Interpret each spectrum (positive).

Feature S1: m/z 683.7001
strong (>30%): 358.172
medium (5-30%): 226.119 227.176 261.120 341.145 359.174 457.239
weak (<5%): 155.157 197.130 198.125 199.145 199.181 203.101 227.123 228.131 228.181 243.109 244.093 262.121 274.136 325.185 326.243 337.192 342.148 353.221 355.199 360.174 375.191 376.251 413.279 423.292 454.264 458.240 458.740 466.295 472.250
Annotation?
Formula candidates: C43H91N2O3+ (47% of fragment height). Eluted at 216 s.

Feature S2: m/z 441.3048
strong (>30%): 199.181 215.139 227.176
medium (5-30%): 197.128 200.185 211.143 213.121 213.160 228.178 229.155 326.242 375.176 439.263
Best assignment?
Formula candidates: C22H41N4O5+ (73% of fragment height). Eluted at 280 s.

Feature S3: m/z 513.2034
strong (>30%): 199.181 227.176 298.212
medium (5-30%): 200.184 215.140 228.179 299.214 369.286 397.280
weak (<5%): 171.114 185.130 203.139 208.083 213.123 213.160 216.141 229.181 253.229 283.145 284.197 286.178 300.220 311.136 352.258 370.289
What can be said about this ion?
Formula candidates: C27H33N2O6S+ (83% of fragment height). Eluted at 283 s.

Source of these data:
Organism: Sorangium cellulosum
Acquired on: maXis 4G
Preparation in this study: Culture extracts (pools of three biological replicates) and medium blank extracts; LC-MS on maXis 4G qTOF, auto-MS2 versus SPL-MS2 acquisition.
Extract: culture extract
Method: auto-MS2
Strain: So ce38
Medium: H medium
Data set: Sorangium cellulosum So ce38 and So ceGT47, various media, auto-MS2 and SPL-MS2
Keywords: myxobacteria, Sorangium cellulosum, SPL-MS2
Accession: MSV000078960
